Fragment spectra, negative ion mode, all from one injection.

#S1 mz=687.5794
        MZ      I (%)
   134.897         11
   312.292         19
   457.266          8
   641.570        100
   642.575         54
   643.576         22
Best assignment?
Likely inorganic or metal-containing ion. It comes off at 9.6 min.

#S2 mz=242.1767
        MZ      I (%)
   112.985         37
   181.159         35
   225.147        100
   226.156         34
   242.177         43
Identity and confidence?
Ion formula C13H24NO3-; adduct and structure open. A better scan would help confirm this. It comes off at 9.6 min.

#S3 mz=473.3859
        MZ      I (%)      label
   144.989         17
   197.192         21 C13H25O-
   387.282         18
   457.355         29 C26H49O6- (loss of CH4)
   473.386        100 precursor
What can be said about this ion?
Tentative composition C27H53O6-. This ion alone may not settle the call. It comes off at 9.6 min.

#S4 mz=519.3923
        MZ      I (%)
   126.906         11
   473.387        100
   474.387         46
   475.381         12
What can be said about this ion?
Ion formula C28H55O8-; adduct and structure open. A better scan would help confirm this. It comes off at 9.6 min.

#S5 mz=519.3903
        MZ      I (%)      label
   126.905         15
   473.386        100 C27H53O6- (loss of CH2O2)
   474.385         38
   475.385          9
Which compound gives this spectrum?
Ion formula C28H55O8-; adduct and structure open. A better scan would help confirm this. It comes off at 9.6 min.

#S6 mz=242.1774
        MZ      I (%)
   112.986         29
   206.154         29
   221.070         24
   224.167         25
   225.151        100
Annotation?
Ion formula C13H24NO3-; adduct and structure open. A better scan would help confirm this. It comes off at 9.7 min.

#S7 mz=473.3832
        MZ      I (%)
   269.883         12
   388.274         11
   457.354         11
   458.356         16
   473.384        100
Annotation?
Tentative composition C27H53O6-. This ion alone may not settle the call. It comes off at 9.8 min.

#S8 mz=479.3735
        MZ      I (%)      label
   137.096         17
   165.092        100 C10H13O2-
   166.096         13
   179.099         14
   419.304         20
   421.281         15
Identity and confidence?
Tentative composition C29H51O5-. A better scan would help confirm this. It comes off at 9.8 min.
Chance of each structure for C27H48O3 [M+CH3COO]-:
- 5beta-cholestane-3alpha,7alpha,12alpha-triol, CC(C)CCCC(C)C1CCC2C3C(O)CC4CC(O)CCC4(C)C3CC(O)C12C (0.10)
- something else (0.90)

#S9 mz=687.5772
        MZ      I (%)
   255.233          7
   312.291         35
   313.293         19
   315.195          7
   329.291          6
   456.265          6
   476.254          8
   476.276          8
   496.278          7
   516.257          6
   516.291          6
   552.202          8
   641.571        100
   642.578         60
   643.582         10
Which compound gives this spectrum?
Likely inorganic or metal-containing ion. It comes off at 9.8 min.

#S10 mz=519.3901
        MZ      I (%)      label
   126.907          7
   473.386        100 C27H53O6- (loss of CH2O2)
   474.388         43
   475.382          7
Annotation?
Ion formula C28H55O8-; adduct and structure open. A better scan would help confirm this. It comes off at 9.8 min.

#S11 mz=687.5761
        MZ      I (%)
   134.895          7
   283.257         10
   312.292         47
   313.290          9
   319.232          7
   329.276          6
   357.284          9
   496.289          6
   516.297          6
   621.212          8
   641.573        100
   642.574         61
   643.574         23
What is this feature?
Likely inorganic or metal-containing ion. It comes off at 9.9 min.

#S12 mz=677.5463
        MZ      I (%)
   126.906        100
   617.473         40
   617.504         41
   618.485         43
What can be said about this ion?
Likely inorganic or metal-containing ion. A better scan would help confirm this. It comes off at 9.9 min.

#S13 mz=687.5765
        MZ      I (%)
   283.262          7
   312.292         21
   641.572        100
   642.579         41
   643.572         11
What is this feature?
Likely inorganic or metal-containing ion. It comes off at 9.9 min.

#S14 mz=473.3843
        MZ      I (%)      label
   387.278         13
   457.355         19 C26H49O6- (loss of CH4)
   473.385        100 precursor
Annotation?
Tentative composition C27H53O6-. This ion alone may not settle the call. It comes off at 9.9 min.

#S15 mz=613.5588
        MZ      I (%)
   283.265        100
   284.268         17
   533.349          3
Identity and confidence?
Formula candidates: C41H73O3-, score 0.30. It comes off at 9.9 min.

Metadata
Sample origin: Asparagopsis taxiformis
Mass spectrometer: Bruker timsTOF
Study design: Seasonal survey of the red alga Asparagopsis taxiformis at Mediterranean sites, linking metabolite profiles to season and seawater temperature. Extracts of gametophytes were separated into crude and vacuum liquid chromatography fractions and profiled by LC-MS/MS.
Preparation in this study: Freeze-dried biomass extracted with DCM:MeOH 2:1, fractionated by VLC (B', D', F', H', I'); Kinetex C18 reversed phase, water/acetonitrile with formic acid gradient, timsTOF Pro 2, negative ESI, DDA.
This injection: material: gametophyte thalli; sampling year: 2021; time: Winter; site: Shikmona
Title: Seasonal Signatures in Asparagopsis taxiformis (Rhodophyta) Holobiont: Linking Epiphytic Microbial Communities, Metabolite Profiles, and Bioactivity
